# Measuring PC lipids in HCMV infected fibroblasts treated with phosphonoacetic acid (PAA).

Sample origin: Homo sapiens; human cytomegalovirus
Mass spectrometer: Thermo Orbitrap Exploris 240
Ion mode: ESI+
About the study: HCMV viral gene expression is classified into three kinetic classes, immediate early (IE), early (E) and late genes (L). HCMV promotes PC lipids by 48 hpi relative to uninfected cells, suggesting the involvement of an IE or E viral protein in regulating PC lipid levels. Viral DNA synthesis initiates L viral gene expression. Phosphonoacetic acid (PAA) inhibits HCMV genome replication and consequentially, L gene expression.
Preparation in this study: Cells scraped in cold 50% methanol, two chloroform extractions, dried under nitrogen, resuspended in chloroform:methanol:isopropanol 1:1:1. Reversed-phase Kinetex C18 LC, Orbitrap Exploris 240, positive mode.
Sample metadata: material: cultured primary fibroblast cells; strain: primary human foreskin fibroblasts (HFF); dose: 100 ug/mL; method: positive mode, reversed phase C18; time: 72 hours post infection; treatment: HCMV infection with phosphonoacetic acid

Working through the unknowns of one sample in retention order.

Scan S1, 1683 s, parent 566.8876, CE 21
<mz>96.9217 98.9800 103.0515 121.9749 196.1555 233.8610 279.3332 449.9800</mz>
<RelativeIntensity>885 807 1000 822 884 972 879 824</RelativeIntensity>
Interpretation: Likely inorganic or metal-containing ion. (p = 0.65)

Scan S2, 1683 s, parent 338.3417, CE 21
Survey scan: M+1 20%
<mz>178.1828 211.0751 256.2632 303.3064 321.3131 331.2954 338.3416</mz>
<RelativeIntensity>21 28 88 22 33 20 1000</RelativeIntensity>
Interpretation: Ion formula probably C22H44NO+.

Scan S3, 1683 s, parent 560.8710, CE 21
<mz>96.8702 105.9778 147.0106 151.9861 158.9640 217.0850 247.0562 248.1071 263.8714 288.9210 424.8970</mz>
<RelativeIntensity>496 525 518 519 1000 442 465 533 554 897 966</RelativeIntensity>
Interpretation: Likely inorganic or metal-containing ion. (p = 0.65)

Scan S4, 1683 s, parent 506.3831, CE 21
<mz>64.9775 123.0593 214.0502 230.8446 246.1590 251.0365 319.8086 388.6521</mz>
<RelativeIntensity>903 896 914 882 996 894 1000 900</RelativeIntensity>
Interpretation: Ion formula probably C30H52NO5+. This scan alone may not settle the call. Some main peaks are unassigned, so the spectrum may be mixed. The spectrum may be mixed.

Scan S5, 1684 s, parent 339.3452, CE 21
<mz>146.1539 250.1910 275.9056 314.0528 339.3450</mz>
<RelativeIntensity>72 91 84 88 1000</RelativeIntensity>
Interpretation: Ion formula probably C22H44NO+. The selected precursor is its M+1 isotope peak.

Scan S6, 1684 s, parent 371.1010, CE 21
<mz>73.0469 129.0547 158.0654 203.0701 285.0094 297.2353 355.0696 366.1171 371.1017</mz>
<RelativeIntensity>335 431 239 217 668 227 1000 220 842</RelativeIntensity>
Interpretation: Likely siloxane background ion. (p = 0.95) The spectrum may be mixed.

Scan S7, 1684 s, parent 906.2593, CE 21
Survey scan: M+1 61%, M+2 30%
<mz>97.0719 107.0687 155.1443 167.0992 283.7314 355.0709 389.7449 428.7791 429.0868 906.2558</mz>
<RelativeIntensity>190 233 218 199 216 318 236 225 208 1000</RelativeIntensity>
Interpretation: Likely siloxane background ion. This scan alone may not settle the call. (p = 0.93)

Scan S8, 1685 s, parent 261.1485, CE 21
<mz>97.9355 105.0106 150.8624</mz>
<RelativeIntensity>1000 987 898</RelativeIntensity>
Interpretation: Composition C16H21O3+; not identified further. This ion alone may not settle the call.

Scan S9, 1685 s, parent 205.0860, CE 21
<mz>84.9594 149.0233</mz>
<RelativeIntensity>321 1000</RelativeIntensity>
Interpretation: Composition C12H13O3+; not identified further. This scan alone may not settle the call. (p = 0.95).
Fragment ions: 149.0233 C8H5O3+ (C4H8 lost)
Chance of each structure for C12H14O4 [M+H-H2O]+: 0.30 Diethyl phthalate, CCOC(=O)c1ccccc1C(=O)OCC | 0.08 Monobutyl phthalate, CCCCOC(=O)c1ccccc1C(=O)O | 0.62 not listed

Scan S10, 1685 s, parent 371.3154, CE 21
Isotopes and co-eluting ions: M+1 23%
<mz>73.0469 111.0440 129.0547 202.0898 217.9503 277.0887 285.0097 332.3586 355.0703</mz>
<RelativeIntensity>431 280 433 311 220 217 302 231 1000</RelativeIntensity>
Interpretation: Likely siloxane background ion. (p = 0.95)

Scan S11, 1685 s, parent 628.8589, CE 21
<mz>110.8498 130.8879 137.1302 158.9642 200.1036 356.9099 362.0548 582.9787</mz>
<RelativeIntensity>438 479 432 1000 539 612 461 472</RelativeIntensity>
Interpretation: Likely inorganic or metal-containing ion. (p = 0.65)

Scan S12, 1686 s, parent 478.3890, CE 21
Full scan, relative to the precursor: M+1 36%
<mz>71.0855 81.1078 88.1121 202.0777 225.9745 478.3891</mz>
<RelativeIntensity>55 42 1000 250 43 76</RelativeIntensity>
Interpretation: Ion formula probably C29H52NO4+. This scan alone may not settle the call. (p = 0.80).
Fragment ions: 71.0855 C5H11+ | 88.1121 C5H14N+ | 478.3891 C29H52NO4+ (precursor)

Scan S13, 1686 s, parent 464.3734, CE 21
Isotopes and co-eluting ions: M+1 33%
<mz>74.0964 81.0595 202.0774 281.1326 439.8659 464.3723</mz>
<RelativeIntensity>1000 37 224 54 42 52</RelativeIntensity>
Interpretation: Ion formula probably C28H50NO4+. This scan alone may not settle the call. (p = 0.87).
Fragment ions: 74.0964 C4H12N+ | 464.3723 C28H50NO4+ (precursor)

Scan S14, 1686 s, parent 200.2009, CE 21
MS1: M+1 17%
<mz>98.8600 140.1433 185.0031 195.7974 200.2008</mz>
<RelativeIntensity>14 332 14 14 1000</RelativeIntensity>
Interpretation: Likely formula C12H25NO ([M+H]+, ion C12H26NO+). (p = 0.78).
Fragment ions: 140.1433 C9H18N+ (C3H8O lost) | 200.2008 C12H26NO+ (precursor)

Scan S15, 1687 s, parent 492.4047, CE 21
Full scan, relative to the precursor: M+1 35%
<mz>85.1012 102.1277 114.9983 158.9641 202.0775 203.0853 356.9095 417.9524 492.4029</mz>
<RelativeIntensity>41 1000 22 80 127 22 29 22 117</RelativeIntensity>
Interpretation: Tentatively CCCCCCNC(=O)CCC(C)C1CCC2C3C(O)CC4CC(O)CCC4(C)C3CC(O)C12C or a related isomer (C30H53NO4, [M+H]+). (p = 0.61).
Fragment ions: 85.1012 C6H13+ | 102.1277 C6H16N+ | 492.4029 C30H54NO4+ (precursor)
Chance of each structure for C30H53NO4 [M+H]+: 0.24 CCCCCCNC(=O)CCC(C)C1CCC2C3C(O)CC4CC(O)CCC4(C)C3CC(O)C12C | 0.04 CCCCCCNC(=O)CCC(C)C1CCC2C3C(O)C(O)C4CC(O)CCC4(C)C3CCC12C (in silico) | 0.72 not listed

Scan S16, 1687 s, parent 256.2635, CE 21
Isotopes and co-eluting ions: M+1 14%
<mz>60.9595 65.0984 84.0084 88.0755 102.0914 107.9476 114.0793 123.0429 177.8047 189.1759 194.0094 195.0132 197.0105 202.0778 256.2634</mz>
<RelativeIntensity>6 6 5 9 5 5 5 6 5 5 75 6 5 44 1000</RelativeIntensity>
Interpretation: Composition C16H34NO+; not identified further. This scan alone may not settle the call.

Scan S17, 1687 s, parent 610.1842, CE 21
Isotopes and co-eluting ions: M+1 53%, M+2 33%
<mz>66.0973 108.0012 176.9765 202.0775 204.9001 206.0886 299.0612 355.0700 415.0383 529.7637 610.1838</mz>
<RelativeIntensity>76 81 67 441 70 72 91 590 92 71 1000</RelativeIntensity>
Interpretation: Likely siloxane background ion. (p = 0.95)

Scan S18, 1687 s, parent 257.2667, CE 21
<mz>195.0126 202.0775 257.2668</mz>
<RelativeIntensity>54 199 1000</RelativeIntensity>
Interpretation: Ion formula probably C16H34NO+. The selected precursor is its M+1 isotope peak.

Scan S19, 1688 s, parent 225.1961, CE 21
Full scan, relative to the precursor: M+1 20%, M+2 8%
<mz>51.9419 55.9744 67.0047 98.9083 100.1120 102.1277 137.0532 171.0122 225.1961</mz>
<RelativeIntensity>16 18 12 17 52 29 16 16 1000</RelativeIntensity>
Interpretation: Tentatively Dicyclohexylurea, O=C(NC1CCCCC1)NC1CCCCC1 (C13H24N2O, [M+H]+). (p = 0.53).
Fragment ions: 67.0047 C3HNO+• | 100.1120 C6H14N+ (C7H11NO lost) | 102.1277 C6H16N+ (C7H9NO lost) | 225.1961 C13H25N2O+ (precursor)
Chance of each structure for C13H24N2O [M+H]+: 0.53 Dicyclohexylurea, O=C(NC1CCCCC1)NC1CCCCC1 | 0.47 not listed

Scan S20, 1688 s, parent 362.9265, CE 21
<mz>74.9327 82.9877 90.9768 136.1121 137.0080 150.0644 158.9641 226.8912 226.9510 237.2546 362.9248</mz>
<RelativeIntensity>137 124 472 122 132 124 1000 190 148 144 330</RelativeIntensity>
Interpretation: Probably not a sample metabolite as such: salt cluster ion, C5H5O10Na6+. (p = 0.97)

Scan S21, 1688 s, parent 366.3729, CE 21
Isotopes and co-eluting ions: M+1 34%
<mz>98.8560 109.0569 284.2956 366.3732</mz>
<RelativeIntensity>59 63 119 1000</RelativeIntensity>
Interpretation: Ion formula probably C24H48NO+.

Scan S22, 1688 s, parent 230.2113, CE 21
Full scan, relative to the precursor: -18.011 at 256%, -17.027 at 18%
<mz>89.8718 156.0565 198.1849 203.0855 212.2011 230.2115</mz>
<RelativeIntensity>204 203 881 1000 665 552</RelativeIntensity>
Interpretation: Ion formula probably C13H28NO2+. (p = 0.78).
Fragment ions: 198.1849 C12H24NO+ (CH4O lost) | 212.2011 C13H26NO+ (H2O lost) | 230.2115 C13H28NO2+ (precursor)
